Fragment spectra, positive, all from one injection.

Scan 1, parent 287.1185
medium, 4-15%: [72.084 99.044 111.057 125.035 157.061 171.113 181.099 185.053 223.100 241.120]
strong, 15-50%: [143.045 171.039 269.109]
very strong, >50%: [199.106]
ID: Losses from the precursor: H2O to 269.109. Fragments with one fitting formula: 143.045 C5H7N2O3+. Observed at 324 s.

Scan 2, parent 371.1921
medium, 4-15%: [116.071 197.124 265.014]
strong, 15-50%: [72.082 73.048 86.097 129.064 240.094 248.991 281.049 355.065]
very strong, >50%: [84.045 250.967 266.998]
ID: Likely formula C16H26N4O6 ([M+H]+, ion C16H27N4O6+). Some main peaks are unassigned, so the spectrum may be mixed. Observed at 324 s.

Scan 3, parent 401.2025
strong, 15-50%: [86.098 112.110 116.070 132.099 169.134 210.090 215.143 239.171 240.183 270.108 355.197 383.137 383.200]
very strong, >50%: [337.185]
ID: Likely formula C17H28N4O7 ([M+H]+, ion C17H29N4O7+). This scan alone may not settle the call. (p = 0.74). Observed at 324 s.
Annotated peaks: 86.098 C5H12N+; 116.070 C5H10NO2+; 169.134 C9H17N2O+; 215.143 C15H19O+; 239.171 C8H23N4O4+; 270.108 C11H16N3O5+; 337.185 C16H25N4O4+ (loss of CH2O2 + H2O); 355.197 C16H27N4O5+ (loss of CH2O2)

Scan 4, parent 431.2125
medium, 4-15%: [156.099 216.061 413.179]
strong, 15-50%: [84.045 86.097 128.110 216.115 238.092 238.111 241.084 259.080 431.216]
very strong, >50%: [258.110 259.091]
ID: Best ion formula, uncertain: C18H31N4O8+. (p = 0.57). Observed at 324 s.
Annotated peaks: 84.045 C4H6NO+; 86.097 C5H12N+; 216.061 C7H10N3O5+; 216.115 C14H16O2+•; 238.092 C8H16NO7+; 238.111 C15H14N2O+•; 241.084 C10H13N2O5+; 258.110 C10H16N3O5+; 259.091 C10H15N2O6+; 413.179 C18H27N3O8+•; 431.216 precursor

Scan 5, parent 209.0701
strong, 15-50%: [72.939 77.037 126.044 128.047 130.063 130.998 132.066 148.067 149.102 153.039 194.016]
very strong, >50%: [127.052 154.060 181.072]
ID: The ion is C13H9N2O+. This scan alone may not settle the call. Some main peaks are unassigned, so the spectrum may be mixed. Observed at 325 s.

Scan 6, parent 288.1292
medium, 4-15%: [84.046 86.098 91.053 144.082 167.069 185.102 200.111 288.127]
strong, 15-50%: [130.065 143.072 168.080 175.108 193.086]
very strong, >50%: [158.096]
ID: Fragments with one fitting formula: 144.082 C10H10N+. Observed at 325 s.

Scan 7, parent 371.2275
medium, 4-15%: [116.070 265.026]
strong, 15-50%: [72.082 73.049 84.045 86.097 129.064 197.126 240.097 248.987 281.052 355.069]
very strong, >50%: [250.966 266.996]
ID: Fragments with one fitting formula: 116.070 C5H10NO2+, 86.097 C5H12N+, 84.045 C4H6NO+, 72.082 C4H10N+. Often a marker: 86.097 (leucine or isoleucine immonium), 84.045 (glutamate or glutamine fragment); isomers are possible. Observed at 325 s.

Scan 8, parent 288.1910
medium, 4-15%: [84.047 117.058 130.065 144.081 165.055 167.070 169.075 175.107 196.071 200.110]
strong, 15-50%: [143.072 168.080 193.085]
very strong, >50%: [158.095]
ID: Likely formula C13H25N3O4 ([M+H]+, ion C13H26N3O4+). This scan alone may not settle the call. (p = 0.72). Observed at 326 s.
Annotated peaks: 130.065 C9H8N+; 144.081 C10H10N+; 175.107 C7H15N2O3+
Ranked candidates for C13H25N3O4 [M+H]+: Ile-Gly-Val, CCC(C)C(N)C(=O)NCC(=O)NC(C(=O)O)C(C)C 40%; Leu-Gly-Val, CC(C)CC(N)C(=O)NCC(=O)NC(C(=O)O)C(C)C 4%; something else 56%

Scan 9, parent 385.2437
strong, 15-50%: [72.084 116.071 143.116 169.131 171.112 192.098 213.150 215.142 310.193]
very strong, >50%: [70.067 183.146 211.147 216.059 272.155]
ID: Fragments with one fitting formula: 116.071 C5H10NO2+. Observed at 327 s.

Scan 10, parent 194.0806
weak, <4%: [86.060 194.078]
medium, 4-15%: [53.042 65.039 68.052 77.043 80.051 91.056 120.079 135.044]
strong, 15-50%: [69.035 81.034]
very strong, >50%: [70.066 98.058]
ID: The ion is C10H12NO3+. This scan alone may not settle the call. (p = 0.97). Observed at 328 s.
Annotated peaks: 65.039 C5H5+; 69.035 C4H5O+; 70.066 C4H8N+; 81.034 C5H5O+; 135.044 C8H7O2+ (loss of C2H5NO)

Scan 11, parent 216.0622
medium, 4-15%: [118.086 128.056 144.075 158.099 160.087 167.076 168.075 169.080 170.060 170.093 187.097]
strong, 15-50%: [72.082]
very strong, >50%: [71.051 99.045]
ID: The ion is C10H11NNaO3+. This ion alone may not settle the call. Observed at 328 s.

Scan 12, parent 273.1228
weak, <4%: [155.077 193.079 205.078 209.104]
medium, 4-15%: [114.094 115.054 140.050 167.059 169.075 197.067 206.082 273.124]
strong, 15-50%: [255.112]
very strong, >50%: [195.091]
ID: [M+H]+ of C15H16N2O3; a weak lead is 4-(9H-Pyrido[3,4-b]indol-1-yl)-1,2,4-butanetriol, OCC(O)CC(O)c1nccc2c1[nH]c1ccccc12 or something close to it. Class: Harmala alkaloids. (p = 0.52). Observed at 328 s.
Annotated peaks: 115.054 C9H7+; 140.050 C10H6N+; 167.059 C8H9NO3+•; 195.091 C13H11N2+ (loss of C2H6O3); 206.082 C11H12NO3+ (loss of C4H5N); 255.112 C15H15N2O2+ (loss of H2O); 273.124 precursor
Ranked candidates for C15H16N2O3 [M+H]+: 4-(9H-Pyrido[3,4-b]indol-1-yl)-1,2,4-butanetriol, OCC(O)CC(O)c1nccc2c1[nH]c1ccccc12 38%; OCC(O)C(O)Cc1nccc2c1[nH]c1ccccc12 (in silico) 4%; something else 58%

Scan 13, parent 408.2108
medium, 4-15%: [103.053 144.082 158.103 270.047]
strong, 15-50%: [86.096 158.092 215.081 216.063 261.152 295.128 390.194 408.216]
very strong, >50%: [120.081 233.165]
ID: Best ion formula, uncertain: C20H30N3O6+. (p = 0.54). Observed at 329 s.
Annotated peaks: 86.096 C5H12N+; 120.081 C8H10N+; 158.092 C6H12N3O2+; 215.081 C12H11N2O2+; 216.063 C9H12O6+•; 233.165 C14H21N2O+; 261.152 C19H19N+•; 295.128 C14H19N2O5+; 408.216 precursor
Ranked candidates for C20H29N3O6 [M+H]+: Leu-Phe-Glu, CC(C)CC(N)C(=O)NC(Cc1ccccc1)C(=O)NC(CCC(=O)O)C(=O)O 18%; Phe-Leu-Glu, CC(C)CC(NC(=O)C(N)Cc1ccccc1)C(=O)NC(CCC(=O)O)C(=O)O 10%; Ile-Phe-Glu, CCC(C)C(N)C(=O)NC(Cc1ccccc1)C(=O)NC(CCC(=O)O)C(=O)O 6%; something else 66%

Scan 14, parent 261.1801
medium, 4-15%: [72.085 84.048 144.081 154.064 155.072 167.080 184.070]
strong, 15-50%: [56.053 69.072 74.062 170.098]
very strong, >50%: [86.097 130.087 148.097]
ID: Likely formula C12H24N2O4 ([M+H]+, ion C12H25N2O4+). This scan alone may not settle the call. (p = 0.70). Observed at 331 s.
Annotated peaks: 86.097 C5H12N+; 130.087 C6H12NO2+; 144.081 C10H10N+; 148.097 C6H14NO3+

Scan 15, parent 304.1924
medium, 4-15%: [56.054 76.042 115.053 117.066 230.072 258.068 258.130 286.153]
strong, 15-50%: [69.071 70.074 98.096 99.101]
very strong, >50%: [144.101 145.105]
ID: Best ion formula, uncertain: C14H27N2O5+. What was isolated is the M+1 isotope of that ion. Observed at 332 s.

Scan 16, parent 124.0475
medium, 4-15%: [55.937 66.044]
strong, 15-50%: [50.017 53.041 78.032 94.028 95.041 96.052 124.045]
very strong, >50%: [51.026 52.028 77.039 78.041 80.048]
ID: Best ion formula, uncertain: C7H7O2+. What was isolated is the M+1 isotope of that ion. Observed at 333 s.

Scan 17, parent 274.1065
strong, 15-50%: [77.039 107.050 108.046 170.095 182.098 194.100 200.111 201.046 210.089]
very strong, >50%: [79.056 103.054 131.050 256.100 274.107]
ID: Fragments with one fitting formula: 103.054 C8H7+, 77.039 C6H5+. Observed at 334 s.

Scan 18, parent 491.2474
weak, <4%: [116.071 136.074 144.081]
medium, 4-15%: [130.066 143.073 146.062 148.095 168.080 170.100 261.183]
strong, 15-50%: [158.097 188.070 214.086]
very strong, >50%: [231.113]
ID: Fragments with one fitting formula: 158.097 C11H12N+, 130.066 C9H8N+. Observed at 334 s.

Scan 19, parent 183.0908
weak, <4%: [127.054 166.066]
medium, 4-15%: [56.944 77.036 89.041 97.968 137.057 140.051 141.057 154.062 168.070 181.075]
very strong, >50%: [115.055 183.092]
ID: [M+H]+ of C12H10N2; best candidate, uncertain: Harman, Cc1nccc2c1[nH]c1ccccc12. (p = 0.56). Observed at 335 s.
Annotated peaks: 115.055 C9H7+ (loss of C3H4N2); 127.054 C10H7+ (loss of C2H4N2); 141.057 C10H7N+•; 166.066 C12H8N+ (loss of NH3); 183.092 precursor
Ranked candidates for C12H10N2 [M+H]+: Harman, Cc1nccc2c1[nH]c1ccccc12 56%; Marinoquinoline A, Cc1nc2ccccc2c2cc[nH]c12 6%; Cc1[nH]ccc2c3ccccc3nc1-2 (in silico) 4%; something else 34%

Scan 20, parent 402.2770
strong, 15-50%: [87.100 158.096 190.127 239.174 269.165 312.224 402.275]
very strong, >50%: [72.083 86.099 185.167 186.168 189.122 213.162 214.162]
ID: Best ion formula, uncertain: C19H37N4O5+. What was isolated is the M+1 isotope of that ion. Observed at 336 s.

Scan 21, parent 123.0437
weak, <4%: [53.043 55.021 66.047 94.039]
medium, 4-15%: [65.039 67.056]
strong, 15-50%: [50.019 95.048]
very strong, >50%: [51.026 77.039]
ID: The ion is C7H7O2+. Possibly formed in the source. Observed at 337 s.

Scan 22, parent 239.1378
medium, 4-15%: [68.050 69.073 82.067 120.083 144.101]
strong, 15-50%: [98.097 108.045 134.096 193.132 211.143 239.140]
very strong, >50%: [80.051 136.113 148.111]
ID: Best ion formula, uncertain: C12H19N2O3+. This scan alone may not settle the call. (p = 0.78). Observed at 337 s.
Annotated peaks: 68.050 C4H6N+; 98.097 C6H12N+; 108.045 C6H6NO+; 134.096 C9H12N+; 136.113 C9H14N+; 193.132 C11H17N2O+ (loss of CH2O2); 239.140 precursor

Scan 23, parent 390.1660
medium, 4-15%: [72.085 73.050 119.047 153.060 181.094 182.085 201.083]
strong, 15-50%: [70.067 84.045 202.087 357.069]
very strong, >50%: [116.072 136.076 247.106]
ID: [M+H]+ of C19H23N3O6; a weak lead is O=C1CCC(C(=O)NC(Cc2ccc(O)cc2)C(=O)N2CCCC2C(=O)O)N1 or something close to it. (p = 0.52). Observed at 337 s.
Annotated peaks: 84.045 C4H6NO+; 136.076 C8H10NO+; 202.087 C12H12NO2+; 247.106 C13H15N2O3+
Ranked candidates: O=C1CCC(C(=O)NC(Cc2ccc(O)cc2)C(=O)N2CCCC2C(=O)O)N1 as [M+H]+ 37%; Glu-Tyr-Pro, NC(CCC(=O)O)C(=O)NC(Cc1ccc(O)cc1)C(=O)N1CCCC1C(=O)O as [M+H-H2O]+ 22%; something else 41%

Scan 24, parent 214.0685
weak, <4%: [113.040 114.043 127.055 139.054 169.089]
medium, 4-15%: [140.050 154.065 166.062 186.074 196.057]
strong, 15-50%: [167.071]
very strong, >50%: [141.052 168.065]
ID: The ion is C12H9N2O2+. What was isolated is the M+1 isotope of that ion. Observed at 338 s.

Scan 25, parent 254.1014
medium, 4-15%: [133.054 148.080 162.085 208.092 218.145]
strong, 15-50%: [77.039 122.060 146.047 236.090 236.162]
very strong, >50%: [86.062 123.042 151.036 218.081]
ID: The ion is C12H16NO5+. This scan alone may not settle the call. Some main peaks are unassigned, so the spectrum may be mixed. Observed at 338 s.

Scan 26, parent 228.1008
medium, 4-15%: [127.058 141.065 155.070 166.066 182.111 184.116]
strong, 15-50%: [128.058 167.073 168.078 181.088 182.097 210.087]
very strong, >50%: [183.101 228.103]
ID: Likely formula C14H13NO2 ([M+H]+, ion C14H14NO2+). Observed at 339 s.

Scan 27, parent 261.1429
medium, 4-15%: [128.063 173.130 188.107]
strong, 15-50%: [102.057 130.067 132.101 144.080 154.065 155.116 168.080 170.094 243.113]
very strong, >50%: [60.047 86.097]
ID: The ion is C11H21N2O5+. This scan alone may not settle the call. Observed at 339 s.

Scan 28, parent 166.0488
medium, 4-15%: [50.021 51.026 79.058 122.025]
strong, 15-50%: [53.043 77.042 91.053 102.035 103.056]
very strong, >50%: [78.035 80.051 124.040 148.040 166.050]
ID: Formula candidates: C8H8NO3+ (score 0.93, explains 43%). If right, neutral C8H7NO3, [M+H]+. If C8H8NO3+: assigned ions: 148.040 C8H6NO2+, 124.040 C6H6NO2+, 102.035 C7H4N+, 91.053 C7H7+, 78.035 C5H4N+. Losses from the precursor: H2O to 148.040. Observed at 340 s.

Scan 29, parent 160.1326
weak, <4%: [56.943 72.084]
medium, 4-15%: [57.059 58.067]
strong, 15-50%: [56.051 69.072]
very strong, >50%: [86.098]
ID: Best ion formula, uncertain: C8H18NO2+. This spectrum alone may not be enough to confirm it. Observed at 342 s.

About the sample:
Source given for the study: vinegar
MS platform: Agilent 5977B,  TripleTOF5600
Material: commercial vinegar
Title: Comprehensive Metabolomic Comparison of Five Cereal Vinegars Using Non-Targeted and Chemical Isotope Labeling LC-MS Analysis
Tags: GC-MS, LC-MS
MassIVE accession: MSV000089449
